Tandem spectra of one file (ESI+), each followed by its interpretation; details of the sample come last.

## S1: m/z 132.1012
82.9844 (5); 84.9606 (6); 86.0964 (100) C5H12N+ (loss of CH2O2); 93.0210 (7); 113.9631 (12); 132.1010 (54) C6H14NO2+ (precursor)
Tentatively Leucine, CC(C)CC(N)C(=O)O or a related isomer (C6H13NO2, [M+H]+). Likely class: Carboxylic acids and derivatives. Confidence 0.60. Elutes at 3.7 min.
Ranked candidates for C6H13NO2 [M+H]+: Leucine, CC(C)CC(N)C(=O)O, p=60%; Isoleucine, CCC(C)C(N)C(=O)O, p=7%; something else, p=33%

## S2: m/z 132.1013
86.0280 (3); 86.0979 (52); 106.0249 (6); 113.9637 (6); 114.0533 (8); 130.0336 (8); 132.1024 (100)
Ion formula C6H14NO2+; adduct and structure open. This scan alone may not settle the call. Elutes at 3.8 min.

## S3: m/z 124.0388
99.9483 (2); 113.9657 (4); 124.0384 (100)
Tentative composition C6H6NO2+. Elutes at 3.8 min.

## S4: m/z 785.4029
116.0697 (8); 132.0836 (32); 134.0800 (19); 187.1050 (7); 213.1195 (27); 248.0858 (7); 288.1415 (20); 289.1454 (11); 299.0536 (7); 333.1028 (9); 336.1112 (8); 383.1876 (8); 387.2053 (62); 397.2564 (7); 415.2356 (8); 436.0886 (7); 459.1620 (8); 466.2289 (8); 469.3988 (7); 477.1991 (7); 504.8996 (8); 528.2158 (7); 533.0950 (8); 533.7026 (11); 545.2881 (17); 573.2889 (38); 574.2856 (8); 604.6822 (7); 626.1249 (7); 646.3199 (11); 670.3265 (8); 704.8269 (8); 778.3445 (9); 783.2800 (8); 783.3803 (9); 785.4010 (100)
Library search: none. No confident formula. Fragments with one fitting formula: 134.0800 C5H12NO3+, 116.0697 C5H10NO2+. Elutes at 3.8 min.

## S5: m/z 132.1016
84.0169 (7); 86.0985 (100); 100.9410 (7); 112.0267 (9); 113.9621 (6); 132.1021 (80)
Ion formula C6H14NO2+; adduct and structure open. Elutes at 3.9 min.

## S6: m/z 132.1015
86.0974 (100) C5H12N+ (loss of CH2O2); 87.1014 (5); 98.9962 (8); 113.9632 (4); 114.9610 (6); 122.0174 (4); 132.1007 (91) C6H14NO2+ (precursor)
Tentatively Leucine, CC(C)CC(N)C(=O)O or a related isomer (C6H13NO2, [M+H]+). Likely class: Carboxylic acids and derivatives. Confidence 0.61. Elutes at 3.9 min.
Ranked candidates for C6H13NO2 [M+H]+: Leucine, CC(C)CC(N)C(=O)O, p=61%; Isoleucine, CCC(C)C(N)C(=O)O, p=7%; something else, p=32%

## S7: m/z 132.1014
84.0163 (7); 86.0964 (95) C5H12N+ (loss of CH2O2); 88.0053 (9); 97.0073 (8); 99.0048 (6); 114.0884 (10); 122.0201 (8); 129.0294 (8); 132.1013 (100) C6H14NO2+ (precursor)
Tentatively Leucine, CC(C)CC(N)C(=O)O or a related isomer (C6H13NO2, [M+H]+). Likely class: Carboxylic acids and derivatives. Confidence 0.52. Elutes at 3.9 min.
Ranked candidates for C6H13NO2 [M+H]+: Leucine, CC(C)CC(N)C(=O)O, p=52%; something else, p=48%

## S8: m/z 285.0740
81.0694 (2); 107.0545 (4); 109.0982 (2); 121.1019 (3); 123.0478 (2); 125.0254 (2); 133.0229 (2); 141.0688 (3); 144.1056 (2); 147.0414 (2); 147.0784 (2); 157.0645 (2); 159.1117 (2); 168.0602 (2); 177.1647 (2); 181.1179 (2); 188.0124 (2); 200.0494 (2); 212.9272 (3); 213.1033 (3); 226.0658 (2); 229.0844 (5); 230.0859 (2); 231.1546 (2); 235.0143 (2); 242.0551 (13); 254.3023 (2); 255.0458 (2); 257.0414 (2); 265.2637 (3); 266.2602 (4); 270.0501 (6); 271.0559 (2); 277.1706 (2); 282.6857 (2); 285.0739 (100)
Tentative composition C16H13O5+. Elutes at 4.0 min.

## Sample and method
Organism or sample type: Mus musculus
MS platform: maXis
Study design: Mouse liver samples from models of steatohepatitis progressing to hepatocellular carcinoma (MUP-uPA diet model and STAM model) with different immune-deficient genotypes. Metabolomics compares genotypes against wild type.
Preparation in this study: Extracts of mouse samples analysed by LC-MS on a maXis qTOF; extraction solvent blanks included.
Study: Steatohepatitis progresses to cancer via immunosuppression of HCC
